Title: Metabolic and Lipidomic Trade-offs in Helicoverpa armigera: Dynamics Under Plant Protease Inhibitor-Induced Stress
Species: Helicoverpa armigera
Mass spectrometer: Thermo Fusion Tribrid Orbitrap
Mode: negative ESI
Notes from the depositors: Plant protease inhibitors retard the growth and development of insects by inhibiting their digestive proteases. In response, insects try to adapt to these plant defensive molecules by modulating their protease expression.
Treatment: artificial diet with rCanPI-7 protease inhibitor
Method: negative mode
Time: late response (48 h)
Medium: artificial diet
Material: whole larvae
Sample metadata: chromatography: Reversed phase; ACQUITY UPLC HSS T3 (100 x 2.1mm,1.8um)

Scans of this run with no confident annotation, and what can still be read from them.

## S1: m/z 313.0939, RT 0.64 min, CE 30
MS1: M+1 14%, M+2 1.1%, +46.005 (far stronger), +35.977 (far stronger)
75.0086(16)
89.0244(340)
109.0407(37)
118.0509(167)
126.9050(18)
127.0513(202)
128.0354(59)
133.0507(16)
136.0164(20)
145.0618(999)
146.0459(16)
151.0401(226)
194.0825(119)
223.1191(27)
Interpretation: Composition C14H17O8-; not identified further. Another ion of the same compound would help confirm this. Some main peaks are unassigned, so the spectrum may be mixed.

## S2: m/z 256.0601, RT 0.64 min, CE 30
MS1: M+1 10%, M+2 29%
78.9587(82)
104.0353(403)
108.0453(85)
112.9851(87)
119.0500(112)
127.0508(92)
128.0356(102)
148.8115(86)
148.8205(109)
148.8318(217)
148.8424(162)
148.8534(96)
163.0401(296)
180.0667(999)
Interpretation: No formula scored well. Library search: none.

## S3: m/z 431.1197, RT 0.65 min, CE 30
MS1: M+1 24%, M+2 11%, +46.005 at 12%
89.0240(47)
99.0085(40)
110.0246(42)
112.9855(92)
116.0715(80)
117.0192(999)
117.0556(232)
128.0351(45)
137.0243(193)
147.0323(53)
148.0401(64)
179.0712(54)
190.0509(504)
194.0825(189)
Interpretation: Ion formula probably C18H23O12-. Confidence 0.80.
Peak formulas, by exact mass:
  89.0240: C3H5O3-
  99.0085: C4H3O3-
  117.0192: C4H5O4-
  117.0556: C5H9O3-
  137.0243: C7H5O3-
  179.0712: C10H11O3-

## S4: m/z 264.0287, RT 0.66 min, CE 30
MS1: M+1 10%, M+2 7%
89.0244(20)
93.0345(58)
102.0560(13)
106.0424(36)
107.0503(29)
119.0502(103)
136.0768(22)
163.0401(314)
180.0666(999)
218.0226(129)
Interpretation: Losses from the precursor: CH2O2 to 218.0226. Formula candidates: C9H11ClNO6- (100% of fragment height). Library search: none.

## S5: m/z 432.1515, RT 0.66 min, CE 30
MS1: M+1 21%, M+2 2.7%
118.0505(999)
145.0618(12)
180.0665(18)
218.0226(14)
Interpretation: Ion formula probably C18H26NO11-. Confidence 0.67.
Peak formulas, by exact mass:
  118.0505: C4H8NO3-

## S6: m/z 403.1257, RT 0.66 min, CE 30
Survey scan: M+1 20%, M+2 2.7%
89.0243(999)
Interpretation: Composition C17H23O11-; not identified further. A better scan would help confirm this. Confidence 0.91.
Peak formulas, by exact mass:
  89.0243: C3H5O3-

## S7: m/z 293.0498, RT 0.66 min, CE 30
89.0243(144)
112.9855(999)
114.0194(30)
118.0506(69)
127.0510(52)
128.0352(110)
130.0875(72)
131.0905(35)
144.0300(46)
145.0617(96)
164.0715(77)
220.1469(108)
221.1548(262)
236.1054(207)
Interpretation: Losses from the precursor: C6H12O6 to 112.9855. No formula scored well. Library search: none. The spectrum may be mixed.

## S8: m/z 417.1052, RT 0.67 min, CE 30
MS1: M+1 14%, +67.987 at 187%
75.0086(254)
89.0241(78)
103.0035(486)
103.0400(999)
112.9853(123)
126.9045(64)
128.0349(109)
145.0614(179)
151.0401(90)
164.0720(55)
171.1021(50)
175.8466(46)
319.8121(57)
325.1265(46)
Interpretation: No formula scored well. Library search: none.

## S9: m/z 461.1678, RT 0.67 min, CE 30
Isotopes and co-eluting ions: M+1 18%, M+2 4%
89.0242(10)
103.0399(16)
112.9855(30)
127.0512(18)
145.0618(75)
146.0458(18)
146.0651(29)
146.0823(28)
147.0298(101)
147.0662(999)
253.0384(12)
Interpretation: Tentatively CCC(C)(O)C(O)C(=O)OCc1ccc(OC2OC(CO)C(O)C(O)C2O)cc1 or a related isomer (C19H28O10, [M+HCOO]-). Confidence 0.53.
Peak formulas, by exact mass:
  147.0298: C5H7O5-
  147.0662: C6H11O4-
Possible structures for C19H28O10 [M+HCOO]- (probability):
  CCC(C)(O)C(O)C(=O)OCc1ccc(OC2OC(CO)C(O)C(O)C2O)cc1 0.19
  not listed 0.81

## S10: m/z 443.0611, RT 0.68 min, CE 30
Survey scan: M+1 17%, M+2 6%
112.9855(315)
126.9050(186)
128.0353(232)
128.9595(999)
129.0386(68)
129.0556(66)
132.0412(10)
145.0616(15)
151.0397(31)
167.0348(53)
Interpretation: Formula candidates: C17H19N2O8S2- (85% of fragment height). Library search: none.

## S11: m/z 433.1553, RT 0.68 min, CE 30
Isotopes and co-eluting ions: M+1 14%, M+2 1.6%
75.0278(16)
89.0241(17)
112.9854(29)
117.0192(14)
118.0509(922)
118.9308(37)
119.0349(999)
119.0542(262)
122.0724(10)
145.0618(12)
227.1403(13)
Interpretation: Formula candidates: C20H25N4O5S- (90% of fragment height). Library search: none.

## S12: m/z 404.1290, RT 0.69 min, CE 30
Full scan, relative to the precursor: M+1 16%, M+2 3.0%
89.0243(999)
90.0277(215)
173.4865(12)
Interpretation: Ion formula probably C17H23O11-. What was isolated is the M+1 isotope of that ion. Confidence 0.88.

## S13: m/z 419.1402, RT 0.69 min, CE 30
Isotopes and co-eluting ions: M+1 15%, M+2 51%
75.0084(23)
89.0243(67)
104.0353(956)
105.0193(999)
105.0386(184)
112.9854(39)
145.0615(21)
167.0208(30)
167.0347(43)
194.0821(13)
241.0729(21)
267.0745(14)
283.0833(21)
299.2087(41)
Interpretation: Formula candidates: C19H23N4O5S- (87% of fragment height). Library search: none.

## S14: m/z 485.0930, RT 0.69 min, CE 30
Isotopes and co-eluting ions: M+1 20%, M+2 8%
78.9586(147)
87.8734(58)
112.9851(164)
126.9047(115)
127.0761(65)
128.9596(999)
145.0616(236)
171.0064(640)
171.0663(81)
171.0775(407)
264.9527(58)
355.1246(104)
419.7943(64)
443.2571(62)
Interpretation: No formula scored well. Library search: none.

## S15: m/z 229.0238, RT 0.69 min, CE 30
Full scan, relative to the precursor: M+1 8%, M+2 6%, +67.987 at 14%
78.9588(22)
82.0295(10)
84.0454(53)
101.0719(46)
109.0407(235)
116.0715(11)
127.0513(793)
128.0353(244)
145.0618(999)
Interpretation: No formula scored well. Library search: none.

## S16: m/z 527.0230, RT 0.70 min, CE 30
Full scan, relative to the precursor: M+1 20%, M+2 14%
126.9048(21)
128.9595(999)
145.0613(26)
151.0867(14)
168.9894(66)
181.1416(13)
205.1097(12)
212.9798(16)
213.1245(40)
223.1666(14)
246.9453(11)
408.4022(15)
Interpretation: Reads as inorganic or metal-containing ion. Confidence 0.80.

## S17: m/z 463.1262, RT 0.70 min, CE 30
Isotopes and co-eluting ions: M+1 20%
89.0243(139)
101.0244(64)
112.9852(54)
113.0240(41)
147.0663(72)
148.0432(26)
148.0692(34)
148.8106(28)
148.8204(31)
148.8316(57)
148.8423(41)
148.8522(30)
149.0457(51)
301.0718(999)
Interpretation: Ion formula probably C22H23O11-. Confidence 0.58.
Peak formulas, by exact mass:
  89.0243: C3H5O3-
  101.0244: C4H5O3-
  113.0240: C5H5O3-
  147.0663: C6H11O4-
  149.0457: C5H9O5-
  301.0718: C16H13O6-

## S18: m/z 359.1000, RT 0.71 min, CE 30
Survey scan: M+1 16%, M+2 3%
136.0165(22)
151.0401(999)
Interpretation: Tentatively COC(=O)c1ccc(OC2OC(CO)C(O)C(O)C2O)cc1 or a related isomer (C14H18O8, [M+HCOO]-). Confidence 0.51.
Peak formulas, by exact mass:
  151.0401: C8H7O3-
Possible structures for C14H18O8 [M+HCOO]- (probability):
  COC(=O)c1ccc(OC2OC(CO)C(O)C(O)C2O)cc1 0.51
  COC(=O)c1cccc(OC2OC(CO)C(O)C(O)C2O)c1 0.03
  not listed 0.46

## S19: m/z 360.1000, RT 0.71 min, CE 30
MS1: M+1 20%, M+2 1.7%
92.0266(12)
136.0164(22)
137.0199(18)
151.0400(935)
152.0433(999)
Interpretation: Composition C15H19O10-; not identified further. What was isolated is the M+1 isotope of that ion.

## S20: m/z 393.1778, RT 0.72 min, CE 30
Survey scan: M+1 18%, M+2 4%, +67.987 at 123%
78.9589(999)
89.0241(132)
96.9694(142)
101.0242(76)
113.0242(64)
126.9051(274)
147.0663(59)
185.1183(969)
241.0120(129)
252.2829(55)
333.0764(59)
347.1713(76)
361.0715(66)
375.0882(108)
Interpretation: Ion formula probably C17H29O10-.

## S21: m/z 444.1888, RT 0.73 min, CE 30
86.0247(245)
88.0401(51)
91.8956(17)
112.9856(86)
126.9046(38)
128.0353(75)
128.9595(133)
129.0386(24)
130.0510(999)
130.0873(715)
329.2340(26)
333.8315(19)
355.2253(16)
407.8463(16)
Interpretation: No formula scored well. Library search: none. The spectrum may be mixed.

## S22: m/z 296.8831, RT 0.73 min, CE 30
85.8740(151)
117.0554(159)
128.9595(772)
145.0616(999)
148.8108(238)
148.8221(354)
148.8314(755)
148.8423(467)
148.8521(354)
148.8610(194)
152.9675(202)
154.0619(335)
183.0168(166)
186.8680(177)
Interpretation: Reads as inorganic or metal-containing ion. Confidence 0.65. The spectrum may be mixed.

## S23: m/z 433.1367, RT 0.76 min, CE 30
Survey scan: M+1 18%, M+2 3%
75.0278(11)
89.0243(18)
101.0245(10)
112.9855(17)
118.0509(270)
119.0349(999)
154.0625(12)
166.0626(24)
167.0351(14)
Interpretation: Formula candidates: C19H21N4O8- (90% of fragment height). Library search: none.

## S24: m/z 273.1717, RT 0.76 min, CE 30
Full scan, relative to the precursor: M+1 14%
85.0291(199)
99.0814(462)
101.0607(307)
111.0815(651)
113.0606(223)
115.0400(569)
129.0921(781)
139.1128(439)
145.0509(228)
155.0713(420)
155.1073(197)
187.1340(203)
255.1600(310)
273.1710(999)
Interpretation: Tentatively the lipid FA 14:1;O3 (C14H26O5, [M-H]-). Confidence 0.51.
Peak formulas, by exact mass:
  85.0291: C4H5O2-
  99.0814: C6H11O-
  101.0607: C5H9O2-
  111.0815: C7H11O-
  113.0606: C6H9O2-
  115.0400: C5H7O3-
  129.0921: C7H13O2-
  139.1128: C9H15O-
  145.0509: C6H9O4-
  155.0713: C8H11O3-
  155.1073: C9H15O2-
  187.1340: C10H19O3- (C4H6O2 lost)
  255.1600: C14H23O4- (H2O lost)
  273.1710: C14H25O5- (precursor)

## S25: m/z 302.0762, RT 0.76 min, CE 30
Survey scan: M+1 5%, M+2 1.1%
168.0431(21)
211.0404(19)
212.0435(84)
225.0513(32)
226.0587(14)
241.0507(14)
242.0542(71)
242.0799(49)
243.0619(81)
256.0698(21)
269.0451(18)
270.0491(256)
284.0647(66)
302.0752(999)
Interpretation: Composition C16H13O6-; not identified further. What was isolated is the M+1 isotope of that ion.

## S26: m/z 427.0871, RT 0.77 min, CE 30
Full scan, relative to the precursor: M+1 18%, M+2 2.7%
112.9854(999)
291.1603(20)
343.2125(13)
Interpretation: Ion formula probably C16H20NaO12-. Another ion of the same compound would help confirm this. Confidence 0.77.
Peak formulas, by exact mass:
  112.9854: C2H2NaO4-

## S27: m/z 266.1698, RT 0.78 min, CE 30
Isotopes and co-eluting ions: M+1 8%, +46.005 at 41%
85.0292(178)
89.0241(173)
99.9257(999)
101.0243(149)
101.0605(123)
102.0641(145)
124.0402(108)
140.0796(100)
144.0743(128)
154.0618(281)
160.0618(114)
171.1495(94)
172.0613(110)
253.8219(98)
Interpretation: Composition C12H25O6-; not identified further. What was isolated is the M+1 isotope of that ion.

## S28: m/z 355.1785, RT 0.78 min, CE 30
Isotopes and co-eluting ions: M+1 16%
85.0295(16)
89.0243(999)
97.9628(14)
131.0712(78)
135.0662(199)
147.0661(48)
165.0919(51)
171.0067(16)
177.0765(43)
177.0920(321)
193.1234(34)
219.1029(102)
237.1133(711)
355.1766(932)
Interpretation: Formula candidates: C18H27O7- (88% of fragment height); C17H28N2O4P- (89% of fragment height). Top candidate: [M-H]- of C18H28O7. Assuming C18H27O7-: main product ions: 237.1133 C13H17O4-, 219.1029 C13H15O3-, 177.0920 C11H13O2-, 177.0765 C7H13O5-, 165.0919 C10H13O2-, 147.0661 C6H11O4-, 135.0662 C5H11O4-, 131.0712 C6H11O3-, 89.0243 C3H5O3-. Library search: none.

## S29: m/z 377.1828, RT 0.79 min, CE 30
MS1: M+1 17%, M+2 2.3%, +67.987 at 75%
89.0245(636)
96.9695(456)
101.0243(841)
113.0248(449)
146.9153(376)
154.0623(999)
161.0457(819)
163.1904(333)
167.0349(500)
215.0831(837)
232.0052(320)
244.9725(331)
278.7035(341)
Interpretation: Composition C17H29O9-; not identified further. A better scan would help confirm this.
